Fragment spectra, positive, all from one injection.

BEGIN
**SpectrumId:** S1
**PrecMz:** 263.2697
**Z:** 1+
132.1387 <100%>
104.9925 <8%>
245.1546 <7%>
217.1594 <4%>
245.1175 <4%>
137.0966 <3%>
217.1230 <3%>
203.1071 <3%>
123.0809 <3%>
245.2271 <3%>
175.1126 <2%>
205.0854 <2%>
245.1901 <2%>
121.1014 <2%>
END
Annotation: Ion formula probably C14H35N2O2+. This scan alone may not settle the call. (p = 0.73). Observed at 696 s.
Assigned peaks: 132.1387: C7H18NO+

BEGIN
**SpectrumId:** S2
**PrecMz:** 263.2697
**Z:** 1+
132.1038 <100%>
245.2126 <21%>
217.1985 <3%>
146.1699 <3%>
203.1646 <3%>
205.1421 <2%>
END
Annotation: Ion formula probably C14H35N2O2+. This scan alone may not settle the call. Much of the strong signal is not assigned to this ion. Observed at 697 s.

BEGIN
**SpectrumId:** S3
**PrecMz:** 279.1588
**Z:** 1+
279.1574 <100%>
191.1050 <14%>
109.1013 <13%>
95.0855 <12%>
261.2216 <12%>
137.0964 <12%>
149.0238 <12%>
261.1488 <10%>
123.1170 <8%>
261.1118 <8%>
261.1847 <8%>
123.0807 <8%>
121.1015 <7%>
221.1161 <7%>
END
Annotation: Likely formula C16H22O4 ([M+H]+, ion C16H23O4+). (p = 0.76). Observed at 697 s.
Ranked candidates for C16H22O4 [M+H]+: 0.10 Dibutyl phthalate, CCCCOC(=O)c1ccccc1C(=O)OCCCC; 0.90 not listed
Assigned peaks: 95.0855: C7H11+; 109.1013: C8H13+; 121.1015: C9H13+; 123.0807: C8H11O+; 123.1170: C9H15+; 137.0964: C9H13O+; 149.0238: C8H5O3+; 261.1488: C16H21O3+; 279.1574: C16H23O4+ precursor

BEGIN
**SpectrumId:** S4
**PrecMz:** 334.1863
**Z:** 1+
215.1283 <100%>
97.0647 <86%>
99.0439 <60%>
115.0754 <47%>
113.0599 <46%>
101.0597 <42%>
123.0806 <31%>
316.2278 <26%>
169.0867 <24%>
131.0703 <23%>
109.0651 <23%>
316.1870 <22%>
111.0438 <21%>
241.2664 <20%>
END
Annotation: Fragments with one fitting formula: 169.0867 C9H13O3+, 123.0806 C8H11O+, 115.0754 C6H11O2+, 113.0599 C6H9O2+, 109.0651 C7H9O+. Ranked ion formulas (unconfirmed): C15H28NO7+ 0.41. Observed at 701 s.

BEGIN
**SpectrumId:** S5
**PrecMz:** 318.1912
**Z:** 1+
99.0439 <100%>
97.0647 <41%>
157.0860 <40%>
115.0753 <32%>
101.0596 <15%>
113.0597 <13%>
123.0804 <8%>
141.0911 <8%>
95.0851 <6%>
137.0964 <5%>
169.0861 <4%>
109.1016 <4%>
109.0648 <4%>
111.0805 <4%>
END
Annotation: Likely formula C15H24O6 ([M+NH4]+, ion C15H28NO6+). (p = 0.87). Observed at 702 s.
Ranked candidates for C15H24O6 [M+NH4]+: 0.11 CC=COC1C(C2COC(C)(C)O2)OC2OC(C)(C)OC21; 0.89 not listed
Assigned peaks: 95.0851: C7H11+; 97.0647: C6H9O+; 99.0439: C5H7O2+; 101.0596: C5H9O2+; 109.0648: C7H9O+; 109.1016: C8H13+; 113.0597: C6H9O2+; 115.0753: C6H11O2+; 123.0804: C8H11O+; 137.0964: C9H13O+; 141.0911: C8H13O2+; 157.0860: C8H13O3+; 169.0861: C9H13O3+

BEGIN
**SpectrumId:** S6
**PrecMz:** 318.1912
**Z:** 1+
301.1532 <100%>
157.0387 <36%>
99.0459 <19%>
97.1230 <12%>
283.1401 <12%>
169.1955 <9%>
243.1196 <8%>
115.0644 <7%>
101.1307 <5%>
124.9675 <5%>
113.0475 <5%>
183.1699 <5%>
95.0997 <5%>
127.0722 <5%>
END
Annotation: Composition C15H28NO6+; not identified further. This scan alone may not settle the call. Observed at 703 s.

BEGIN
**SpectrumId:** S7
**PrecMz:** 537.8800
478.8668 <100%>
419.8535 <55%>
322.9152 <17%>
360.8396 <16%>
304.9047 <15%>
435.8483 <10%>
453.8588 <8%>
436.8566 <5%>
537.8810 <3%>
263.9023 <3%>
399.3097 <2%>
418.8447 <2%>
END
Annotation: Reads as inorganic or metal-containing ion. (p = 0.80). Observed at 704 s.

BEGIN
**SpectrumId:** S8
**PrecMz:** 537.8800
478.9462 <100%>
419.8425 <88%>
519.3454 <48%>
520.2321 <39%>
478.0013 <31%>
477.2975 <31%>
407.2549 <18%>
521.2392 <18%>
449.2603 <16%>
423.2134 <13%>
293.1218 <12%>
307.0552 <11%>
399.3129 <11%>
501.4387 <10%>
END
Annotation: Reads as inorganic or metal-containing ion. This scan alone may not settle the call. (p = 0.78). Observed at 705 s.

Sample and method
Instrument: LTQ Velos ETD
Study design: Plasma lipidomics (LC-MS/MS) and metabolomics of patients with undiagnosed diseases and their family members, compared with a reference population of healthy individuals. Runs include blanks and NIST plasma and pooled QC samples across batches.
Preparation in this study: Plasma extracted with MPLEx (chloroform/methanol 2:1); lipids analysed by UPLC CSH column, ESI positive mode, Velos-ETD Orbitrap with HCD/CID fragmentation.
Run type: pooled QC
Method: LC-MS/MS lipidomics, positive mode
Data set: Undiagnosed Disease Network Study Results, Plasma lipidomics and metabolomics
